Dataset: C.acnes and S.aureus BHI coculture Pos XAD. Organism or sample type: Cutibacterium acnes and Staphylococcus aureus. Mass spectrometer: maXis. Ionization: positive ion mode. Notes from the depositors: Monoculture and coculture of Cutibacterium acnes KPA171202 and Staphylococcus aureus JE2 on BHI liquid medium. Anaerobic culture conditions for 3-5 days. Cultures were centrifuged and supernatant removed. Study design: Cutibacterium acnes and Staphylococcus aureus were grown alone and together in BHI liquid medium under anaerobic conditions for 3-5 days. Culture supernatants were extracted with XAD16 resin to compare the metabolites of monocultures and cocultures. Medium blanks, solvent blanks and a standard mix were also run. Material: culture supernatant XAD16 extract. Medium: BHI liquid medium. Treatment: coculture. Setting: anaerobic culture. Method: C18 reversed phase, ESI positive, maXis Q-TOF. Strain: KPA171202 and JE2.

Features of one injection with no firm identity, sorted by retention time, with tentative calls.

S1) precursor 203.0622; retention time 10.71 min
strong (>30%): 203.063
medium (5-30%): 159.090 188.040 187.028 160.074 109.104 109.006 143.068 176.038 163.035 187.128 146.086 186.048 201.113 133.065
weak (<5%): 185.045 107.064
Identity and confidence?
The ion is C11H11N2S+. This scan alone may not settle the call.

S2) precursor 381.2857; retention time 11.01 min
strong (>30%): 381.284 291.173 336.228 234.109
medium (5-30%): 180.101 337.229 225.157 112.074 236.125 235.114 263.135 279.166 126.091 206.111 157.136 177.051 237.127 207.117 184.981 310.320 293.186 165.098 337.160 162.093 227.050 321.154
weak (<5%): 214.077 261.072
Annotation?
Mass differences fit C2H7N to 336.228. No formula scored well. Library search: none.

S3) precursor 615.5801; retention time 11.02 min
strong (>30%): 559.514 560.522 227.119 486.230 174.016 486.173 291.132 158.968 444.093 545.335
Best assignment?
The ion is C38H76N2NaO2+. This ion alone may not settle the call.

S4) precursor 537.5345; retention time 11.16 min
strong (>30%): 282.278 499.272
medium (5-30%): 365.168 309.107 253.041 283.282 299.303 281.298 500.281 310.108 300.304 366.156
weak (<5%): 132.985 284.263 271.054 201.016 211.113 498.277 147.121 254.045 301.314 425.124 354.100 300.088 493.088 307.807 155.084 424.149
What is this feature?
[M+H]+ of C34H68N2O2; probably N-[2-(hexadecanoylamino)ethyl]hexadecanamide, CCCCCCCCCCCCCCCC(=O)NCCNC(=O)CCCCCCCCCCCCCCC or a near isomer. Some main peaks are unassigned, so the spectrum may be mixed.

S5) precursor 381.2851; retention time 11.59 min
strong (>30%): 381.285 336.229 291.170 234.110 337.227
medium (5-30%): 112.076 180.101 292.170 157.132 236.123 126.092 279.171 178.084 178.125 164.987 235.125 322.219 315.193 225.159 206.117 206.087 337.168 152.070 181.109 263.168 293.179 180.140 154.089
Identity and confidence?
Ion C20H37N4O3+, likely [M+H]+ of C20H36N4O3; structure open.

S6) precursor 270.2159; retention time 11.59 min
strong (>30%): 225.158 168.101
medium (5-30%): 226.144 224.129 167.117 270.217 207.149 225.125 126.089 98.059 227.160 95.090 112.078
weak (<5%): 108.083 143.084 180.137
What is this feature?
Tentative composition C14H28N3O2+.
Peak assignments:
270.217 precursor
225.158 C12H21N2O2+
207.149 C12H19N2O+
168.101 C9H14NO2+
167.117 C9H15N2O+
143.084 C11H11+
98.059 C5H8NO+

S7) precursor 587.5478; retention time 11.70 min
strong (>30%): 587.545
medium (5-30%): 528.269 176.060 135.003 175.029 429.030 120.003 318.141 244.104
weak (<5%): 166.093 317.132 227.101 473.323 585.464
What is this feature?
Tentative composition C36H72N2NaO2+. This ion alone may not settle the call.

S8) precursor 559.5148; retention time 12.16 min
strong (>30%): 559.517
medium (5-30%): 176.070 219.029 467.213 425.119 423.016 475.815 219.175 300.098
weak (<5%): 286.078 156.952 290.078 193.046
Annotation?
Tentative composition C34H68N2NaO2+. This ion alone may not settle the call.

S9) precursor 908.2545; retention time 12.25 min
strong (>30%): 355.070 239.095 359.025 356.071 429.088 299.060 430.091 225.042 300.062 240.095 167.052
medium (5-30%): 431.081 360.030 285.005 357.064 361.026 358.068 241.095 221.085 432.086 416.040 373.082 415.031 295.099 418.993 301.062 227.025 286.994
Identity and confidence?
Reads as siloxane background ion.

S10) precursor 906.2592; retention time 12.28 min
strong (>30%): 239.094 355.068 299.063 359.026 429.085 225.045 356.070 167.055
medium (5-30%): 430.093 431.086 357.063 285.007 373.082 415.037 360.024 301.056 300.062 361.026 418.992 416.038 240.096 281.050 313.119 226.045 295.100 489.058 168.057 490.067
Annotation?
Reads as siloxane background ion.

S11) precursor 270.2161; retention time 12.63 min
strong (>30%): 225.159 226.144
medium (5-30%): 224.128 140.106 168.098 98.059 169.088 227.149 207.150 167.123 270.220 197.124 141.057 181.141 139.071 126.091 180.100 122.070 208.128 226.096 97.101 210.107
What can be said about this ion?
Ion C14H28N3O2+, likely [M+H]+ of C14H27N3O2; structure open. This scan alone may not settle the call.
Peak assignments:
270.220 precursor
225.159 C12H21N2O2+
207.150 C12H19N2O+
140.106 C8H14NO+
126.091 C7H12NO+
98.059 C5H8NO+
97.101 C7H13+

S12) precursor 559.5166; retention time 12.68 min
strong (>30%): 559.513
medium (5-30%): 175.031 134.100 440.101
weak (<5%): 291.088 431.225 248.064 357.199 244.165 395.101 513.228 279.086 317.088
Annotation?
The ion is C34H68N2NaO2+. This ion alone may not settle the call.

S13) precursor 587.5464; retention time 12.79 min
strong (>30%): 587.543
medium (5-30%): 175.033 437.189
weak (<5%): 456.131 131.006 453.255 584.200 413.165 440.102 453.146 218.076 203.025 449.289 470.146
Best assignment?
The ion is C36H72N2NaO2+. This ion alone may not settle the call.

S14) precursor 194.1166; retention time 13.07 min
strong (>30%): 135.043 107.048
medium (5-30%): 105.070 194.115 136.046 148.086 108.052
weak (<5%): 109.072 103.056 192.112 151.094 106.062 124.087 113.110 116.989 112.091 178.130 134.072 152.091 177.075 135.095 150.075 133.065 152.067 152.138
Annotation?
The ion is C11H16NO2+. This scan alone may not settle the call.
Peak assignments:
135.043 C8H7O2+
107.048 C7H7O+
105.070 C8H9+
Ranked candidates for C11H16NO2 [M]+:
(4-carboxyphenyl)methyl-trimethylazanium, C[N+](C)(C)Cc1ccc(C(=O)O)cc1 (0.24)
not listed (0.76)

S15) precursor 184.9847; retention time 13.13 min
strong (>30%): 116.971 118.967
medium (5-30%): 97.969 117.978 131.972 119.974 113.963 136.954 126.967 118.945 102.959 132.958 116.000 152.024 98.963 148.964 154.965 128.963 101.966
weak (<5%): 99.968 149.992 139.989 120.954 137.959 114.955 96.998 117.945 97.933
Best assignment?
Reads as inorganic or metal-containing ion.

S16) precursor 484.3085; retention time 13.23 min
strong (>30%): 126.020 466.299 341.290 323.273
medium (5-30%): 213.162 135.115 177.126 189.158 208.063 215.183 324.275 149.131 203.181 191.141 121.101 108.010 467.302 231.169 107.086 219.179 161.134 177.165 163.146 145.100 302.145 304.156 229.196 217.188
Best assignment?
Tentative composition C26H46NO5S+. This ion alone may not settle the call.

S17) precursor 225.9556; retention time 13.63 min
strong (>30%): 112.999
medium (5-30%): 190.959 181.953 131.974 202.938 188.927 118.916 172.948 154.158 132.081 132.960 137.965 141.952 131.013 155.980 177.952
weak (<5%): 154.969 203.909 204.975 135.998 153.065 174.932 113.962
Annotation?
Reads as inorganic or metal-containing ion.
